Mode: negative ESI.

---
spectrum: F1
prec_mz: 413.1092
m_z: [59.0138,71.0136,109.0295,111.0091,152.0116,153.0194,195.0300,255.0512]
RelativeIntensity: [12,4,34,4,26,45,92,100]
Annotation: [M-H]- of C18H22O11; a weak lead is O=C(OCC1OC(OCC2CCOC2=O)C(O)C(O)C1O)c1ccc(O)c(O)c1 or something close to it. Confidence 0.67. Collision energy 27.5.
Structure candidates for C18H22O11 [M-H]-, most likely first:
  O=C(OCC1OC(OCC2CCOC2=O)C(O)C(O)C1O)c1ccc(O)c(O)c1 67%
  none of these 33%
Fragment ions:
  59.0138 C2H3O2-
  109.0295 C6H5O2-
  152.0116 C7H4O4-•
  153.0194 C7H5O4-
  195.0300 C9H7O5-
  255.0512 C11H11O7-

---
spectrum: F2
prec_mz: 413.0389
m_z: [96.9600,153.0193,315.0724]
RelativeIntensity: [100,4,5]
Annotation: Tentative formulas, best first: C13H17O13S- 0.89. Top candidate: [M-H]- of C13H18O13S. Assuming C13H17O13S-: fragment formulas: 315.0724 C13H15O9-, 153.0193 C7H5O4-, 96.9600 HO4S-. Collision energy 27.5.

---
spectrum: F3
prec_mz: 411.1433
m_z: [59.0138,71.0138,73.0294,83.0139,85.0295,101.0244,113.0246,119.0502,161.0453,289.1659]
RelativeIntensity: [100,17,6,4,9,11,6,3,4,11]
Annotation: Tentative formulas, best first: C16H28O10P- 0.58. Assuming C16H28O10P-: assigned ions: 289.1659 C14H25O6-, 113.0246 C5H5O3-, 101.0244 C4H5O3-, 85.0295 C4H5O2-, 73.0294 C3H5O2-, 71.0138 C3H3O2-, 59.0138 C2H3O2-. Collision energy 27.5.

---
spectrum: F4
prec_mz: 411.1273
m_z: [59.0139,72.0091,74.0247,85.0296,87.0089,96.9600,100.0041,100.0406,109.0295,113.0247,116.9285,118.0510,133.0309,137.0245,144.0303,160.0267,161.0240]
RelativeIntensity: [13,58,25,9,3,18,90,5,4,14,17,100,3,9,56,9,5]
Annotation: [M-H]- of C15H20N6O8, probably N6-Threonylcarbamoyladenosine, CC(O)C(NC(=O)Nc1ncnc2c1ncn2C1OC(CO)C(O)C1O)C(=O)O. Confidence 0.83. Collision energy 27.5.
Structure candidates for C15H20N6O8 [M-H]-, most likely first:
  N6-Threonylcarbamoyladenosine, CC(O)C(NC(=O)Nc1ncnc2c1ncn2C1OC(CO)C(O)C1O)C(=O)O 83%
  none of these 17%
Fragment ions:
  59.0139 C2H3O2- acetate or sugar cross-ring ion
  72.0091 C2H2NO2-
  74.0247 C2H4NO2- glycinate
  85.0296 C4H5O2-
  100.0041 C3H2NO3-
  100.0406 C4H6NO2-
  109.0295 C6H5O2-
  113.0247 C5H5O3-
  118.0510 C4H8NO3- (*NC(C(=O)O)C(C)O)
  137.0245 C7H5O3-
  144.0303 C5H6NO4- (*C(=O)NC(C(=O)O)C(C)O)
  161.0240 C9H5O3-

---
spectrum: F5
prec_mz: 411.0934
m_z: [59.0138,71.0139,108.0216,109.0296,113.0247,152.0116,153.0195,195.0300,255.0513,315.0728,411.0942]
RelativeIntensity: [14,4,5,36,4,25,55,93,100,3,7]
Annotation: [M-H]- of C18H20O11; a weak lead is O=C1OCC=C1COC1OC(COC(=O)c2ccc(O)c(O)c2)C(O)C(O)C1O or something close to it. Confidence 0.61. Collision energy 27.5.
Structure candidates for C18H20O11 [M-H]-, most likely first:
  O=C1OCC=C1COC1OC(COC(=O)c2ccc(O)c(O)c2)C(O)C(O)C1O 61%
  none of these 39%
Fragment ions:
  59.0138 C2H3O2-
  71.0139 C3H3O2-
  109.0296 C6H5O2-
  113.0247 C5H5O3-
  152.0116 C7H4O4-•
  153.0195 C7H5O4-
  195.0300 C9H7O5-
  255.0513 C11H11O7-
  411.0942 C18H19O11- (precursor)

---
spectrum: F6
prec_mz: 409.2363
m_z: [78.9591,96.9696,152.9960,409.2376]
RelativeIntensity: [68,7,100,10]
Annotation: Likely the lipid LPA 16:0 (C19H39O7P, [M-H]-). Confidence 0.84. Collision energy 27.5.
Fragment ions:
  78.9591 O3P-
  96.9696 H2O4P-
  152.9960 C3H6O5P-
  409.2376 C19H38O7P- (precursor)

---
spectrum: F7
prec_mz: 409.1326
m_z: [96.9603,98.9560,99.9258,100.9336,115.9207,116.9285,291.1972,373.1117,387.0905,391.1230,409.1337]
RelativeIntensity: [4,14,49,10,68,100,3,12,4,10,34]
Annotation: Neutral losses: H2O to 391.1230, 2 H2O to 373.1117. Collision energy 27.5.

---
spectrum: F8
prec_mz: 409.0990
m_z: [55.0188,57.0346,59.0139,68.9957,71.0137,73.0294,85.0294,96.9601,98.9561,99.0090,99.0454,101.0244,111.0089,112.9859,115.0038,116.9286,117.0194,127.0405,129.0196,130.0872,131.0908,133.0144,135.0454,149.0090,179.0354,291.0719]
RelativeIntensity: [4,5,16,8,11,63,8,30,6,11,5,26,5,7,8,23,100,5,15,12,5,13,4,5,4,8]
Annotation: Ion formula probably C15H21O13-. Confidence 0.61. Collision energy 27.5.
Fragment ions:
  55.0188 C3H3O-
  57.0346 C3H5O-
  59.0139 C2H3O2-
  71.0137 C3H3O2-
  73.0294 C3H5O2-
  85.0294 C4H5O2-
  99.0090 C4H3O3-
  99.0454 C5H7O2-
  101.0244 C4H5O3-
  111.0089 C5H3O3-
  115.0038 C4H3O4-
  117.0194 C4H5O4-
  127.0405 C6H7O3-
  129.0196 C5H5O4-
  133.0144 C4H5O5-
  135.0454 C8H7O2-
  149.0090 C4H5O6-
  179.0354 C9H7O4-
  291.0719 C11H15O9-

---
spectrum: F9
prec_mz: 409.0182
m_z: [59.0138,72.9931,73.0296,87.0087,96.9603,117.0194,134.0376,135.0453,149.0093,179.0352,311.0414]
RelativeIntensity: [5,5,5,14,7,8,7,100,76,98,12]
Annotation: Neutral losses: H3PO4 to 311.0414. Fragments with one fitting formula: 117.0194 C4H5O4-, 87.0087 C3H3O3-, 73.0296 C3H5O2-, 72.9931 C2HO3-. Tentative formulas, best first: C13H14O13P- 0.37. Collision energy 27.5.

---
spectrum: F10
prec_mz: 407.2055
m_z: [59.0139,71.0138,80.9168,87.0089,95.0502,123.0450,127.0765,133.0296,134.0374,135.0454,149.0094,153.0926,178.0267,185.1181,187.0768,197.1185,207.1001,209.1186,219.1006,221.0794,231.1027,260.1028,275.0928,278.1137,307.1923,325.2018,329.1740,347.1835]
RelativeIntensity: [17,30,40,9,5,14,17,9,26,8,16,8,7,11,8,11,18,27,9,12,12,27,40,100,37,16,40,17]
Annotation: Fragments with one fitting formula: 153.0926 C9H13O2-, 127.0765 C7H11O2-, 123.0450 C7H7O2-, 95.0502 C6H7O-, 87.0089 C3H3O3-, 71.0138 C3H3O2-, 59.0139 C2H3O2-. Collision energy 27.5.

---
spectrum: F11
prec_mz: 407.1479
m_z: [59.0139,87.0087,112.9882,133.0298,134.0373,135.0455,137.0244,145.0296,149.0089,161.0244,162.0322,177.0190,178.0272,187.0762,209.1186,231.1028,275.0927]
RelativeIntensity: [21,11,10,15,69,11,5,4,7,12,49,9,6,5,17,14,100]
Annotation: Tentative formulas, best first: C17H28O9P- 0.64; C18H28ClO8- 0.10. Top candidate: [M-H]- of C17H29O9P. Assuming C17H28O9P-: main product ions: 275.0927 C15H15O5-, 231.1028 C14H15O3-, 209.1186 C12H17O3-, 187.0762 C12H11O2-, 177.0190 C9H5O4-, 161.0244 C9H5O3-, 149.0089 C4H5O6-, 145.0296 C9H5O2-, 137.0244 C7H5O3-, 135.0455 C8H7O2-, 133.0298 C8H5O2-, 112.9882 C4HO4-, 87.0087 C3H3O3-, 59.0139 C2H3O2-. Collision energy 27.5.

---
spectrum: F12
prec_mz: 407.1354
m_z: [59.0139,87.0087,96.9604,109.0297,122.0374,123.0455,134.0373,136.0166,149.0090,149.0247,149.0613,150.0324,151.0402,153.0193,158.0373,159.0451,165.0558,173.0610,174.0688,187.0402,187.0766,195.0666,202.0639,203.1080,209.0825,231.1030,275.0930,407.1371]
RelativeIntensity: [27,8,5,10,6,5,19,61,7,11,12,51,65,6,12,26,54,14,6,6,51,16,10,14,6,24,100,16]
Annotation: Ion C20H23O9-, likely [M-H]- of C20H24O9; structure open. Confidence 0.76. Collision energy 27.5.
Fragment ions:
  59.0139 C2H3O2-
  87.0087 C3H3O3-
  109.0297 C6H5O2-
  123.0455 C7H7O2-
  134.0373 C8H6O2-•
  136.0166 C7H4O3-•
  149.0090 C4H5O6-
  149.0247 C8H5O3-
  149.0613 C9H9O2-
  150.0324 C8H6O3-•
  151.0402 C8H7O3-
  153.0193 C7H5O4-
  158.0373 C10H6O2-•
  159.0451 C10H7O2-
  165.0558 C9H9O3-
  173.0610 C11H9O2-
  187.0402 C11H7O3-
  187.0766 C12H11O2-
  195.0666 C10H11O4-
  202.0639 C12H10O3-•
  203.1080 C13H15O2-
  209.0825 C11H13O4-
  231.1030 C14H15O3-
  275.0930 C15H15O5-
  407.1371 C20H23O9- (precursor)

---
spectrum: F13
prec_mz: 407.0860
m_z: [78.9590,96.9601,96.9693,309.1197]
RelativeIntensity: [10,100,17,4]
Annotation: Likely inorganic or metal-containing ion. Confidence 0.80. Collision energy 27.5.

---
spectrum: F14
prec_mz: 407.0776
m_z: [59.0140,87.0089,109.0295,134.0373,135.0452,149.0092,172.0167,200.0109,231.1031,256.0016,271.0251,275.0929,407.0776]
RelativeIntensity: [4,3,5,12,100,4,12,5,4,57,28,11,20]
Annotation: Ion formula probably C22H15O8-. Confidence 0.59. Collision energy 27.5.
Fragment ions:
  109.0295 C6H5O2-
  134.0373 C8H6O2-•
  135.0452 C8H7O2-
  407.0776 C22H15O8- (precursor)

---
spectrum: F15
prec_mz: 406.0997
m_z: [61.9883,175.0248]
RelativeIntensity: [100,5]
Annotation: Tentative formulas, best first: C15H20NO12- 0.84. Collision energy 27.5.

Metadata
Species named by the depositors: Alsophila spinulosa
Mass spectrometer: Q Exactive
Data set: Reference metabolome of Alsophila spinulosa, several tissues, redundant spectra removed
